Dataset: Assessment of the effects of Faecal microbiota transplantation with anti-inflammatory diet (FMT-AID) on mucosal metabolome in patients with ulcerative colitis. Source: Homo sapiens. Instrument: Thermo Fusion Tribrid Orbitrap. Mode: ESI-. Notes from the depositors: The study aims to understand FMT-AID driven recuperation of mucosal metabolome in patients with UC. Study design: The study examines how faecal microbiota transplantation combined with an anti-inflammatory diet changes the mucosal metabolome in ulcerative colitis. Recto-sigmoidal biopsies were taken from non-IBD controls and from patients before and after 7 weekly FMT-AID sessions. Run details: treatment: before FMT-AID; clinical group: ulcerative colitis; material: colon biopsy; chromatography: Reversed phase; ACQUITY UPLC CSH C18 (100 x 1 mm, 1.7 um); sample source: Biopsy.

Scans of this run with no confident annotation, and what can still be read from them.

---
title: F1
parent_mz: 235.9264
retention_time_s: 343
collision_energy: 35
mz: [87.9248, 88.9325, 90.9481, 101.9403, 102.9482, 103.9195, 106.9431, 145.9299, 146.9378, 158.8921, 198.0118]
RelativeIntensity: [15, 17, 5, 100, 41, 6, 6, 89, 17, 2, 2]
Likely inorganic or metal-containing ion. Confidence 0.80.

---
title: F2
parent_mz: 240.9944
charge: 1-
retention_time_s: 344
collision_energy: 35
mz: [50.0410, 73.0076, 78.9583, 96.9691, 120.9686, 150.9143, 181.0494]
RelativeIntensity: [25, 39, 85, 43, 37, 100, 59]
Best ion formula, uncertain: C6H10O6PS-. Confidence 0.71.
Peak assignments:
  78.9583 O3P-
  96.9691 H2O4P-
  120.9686 C2H2O4P-

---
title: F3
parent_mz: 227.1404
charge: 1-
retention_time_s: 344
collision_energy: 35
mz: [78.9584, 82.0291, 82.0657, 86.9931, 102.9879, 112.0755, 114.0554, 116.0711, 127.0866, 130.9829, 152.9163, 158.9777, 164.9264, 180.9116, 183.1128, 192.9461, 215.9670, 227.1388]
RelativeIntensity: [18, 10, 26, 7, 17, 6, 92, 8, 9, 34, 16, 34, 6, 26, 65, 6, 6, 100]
Best ion formula, uncertain: C11H19N2O3-. May be an in-source fragment. Confidence 0.71.
Peak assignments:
  82.0291 C4H4NO-
  82.0657 C5H8N-
  112.0755 C6H10NO-
  114.0554 C5H8NO2-
  116.0711 C5H10NO2-
  127.0866 C6H11N2O-
  183.1128 C9H15N2O2- (loss of C2H4O)
  227.1388 C11H19N2O3- precursor

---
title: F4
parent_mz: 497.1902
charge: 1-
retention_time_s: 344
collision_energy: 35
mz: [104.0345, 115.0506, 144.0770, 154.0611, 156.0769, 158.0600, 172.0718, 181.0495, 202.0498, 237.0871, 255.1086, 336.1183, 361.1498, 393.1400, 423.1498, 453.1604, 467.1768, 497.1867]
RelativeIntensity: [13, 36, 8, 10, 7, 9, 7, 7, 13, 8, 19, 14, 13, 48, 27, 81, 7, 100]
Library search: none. Tentative formulas, best first: C21H29N4O10- (score 0.49, explains 100%).

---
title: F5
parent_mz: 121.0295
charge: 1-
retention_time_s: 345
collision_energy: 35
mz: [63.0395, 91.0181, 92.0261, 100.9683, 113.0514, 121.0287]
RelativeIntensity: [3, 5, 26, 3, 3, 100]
Tentatively 4-hydroxybenzaldehyde, O=Cc1ccc(O)cc1 or a related isomer (C7H6O2, [M-H]-). Confidence 0.52.
Ranked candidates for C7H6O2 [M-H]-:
  4-hydroxybenzaldehyde, O=Cc1ccc(O)cc1 0.48
  2-Hydroxybenzaldehyde, O=Cc1ccccc1O 0.09
  3-Hydroxybenzaldehyde, O=Cc1cccc(O)c1 0.07
  none of these 0.36
Peak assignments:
  92.0261 C6H4O-•
  121.0287 C7H5O2- precursor

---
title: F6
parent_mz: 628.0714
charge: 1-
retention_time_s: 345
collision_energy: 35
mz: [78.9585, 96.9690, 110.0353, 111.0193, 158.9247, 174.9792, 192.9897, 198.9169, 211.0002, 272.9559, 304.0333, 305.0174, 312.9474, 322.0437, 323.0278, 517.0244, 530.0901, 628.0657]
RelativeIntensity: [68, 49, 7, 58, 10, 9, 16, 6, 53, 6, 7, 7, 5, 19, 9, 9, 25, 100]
Likely formula C18H25N5O16P2 ([M-H]-, ion C18H24N5O16P2-). Confidence 0.97.
Ranked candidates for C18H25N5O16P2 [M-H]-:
  Nc1ccn(C2OC(COP(=O)(O)O)C(OP(=O)(O)OCC3OC(n4ccc(=O)[nH]c4=O)C(O)C3O)C2O)c(=O)n1 0.27
  Nc1ccn(C2OC(COP(=O)(O)OC3C(COP(=O)(O)O)OC(n4ccc(=O)[nH]c4=O)C3O)C(O)C2O)c(=O)n1 0.19
  none of these 0.54
Peak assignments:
  78.9585 O3P-
  96.9690 H2O4P-
  110.0353 C4H4N3O-
  111.0193 C4H3N2O2-
  174.9792 C5H4O5P-
  192.9897 C5H6O6P-
  211.0002 C5H8O7P-
  517.0244 C14H19N2O15P2-
  530.0901 C18H21N5O12P- (loss of H3PO4)
  628.0657 C18H24N5O16P2- precursor

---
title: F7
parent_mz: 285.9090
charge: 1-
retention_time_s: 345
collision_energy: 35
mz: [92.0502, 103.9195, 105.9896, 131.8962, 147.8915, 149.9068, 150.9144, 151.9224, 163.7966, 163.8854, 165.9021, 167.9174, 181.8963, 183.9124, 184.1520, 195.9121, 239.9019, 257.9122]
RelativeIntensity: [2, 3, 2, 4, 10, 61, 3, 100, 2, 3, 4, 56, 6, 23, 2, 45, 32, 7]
Likely inorganic or metal-containing ion. Confidence 0.80.

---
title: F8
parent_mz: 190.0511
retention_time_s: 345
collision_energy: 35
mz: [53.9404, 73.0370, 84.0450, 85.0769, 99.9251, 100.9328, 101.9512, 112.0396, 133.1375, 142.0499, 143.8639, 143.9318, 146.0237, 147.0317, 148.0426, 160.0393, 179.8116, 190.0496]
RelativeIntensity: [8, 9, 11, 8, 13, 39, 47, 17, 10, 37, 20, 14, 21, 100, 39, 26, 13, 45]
Best ion formula, uncertain: C10H8NO3-.
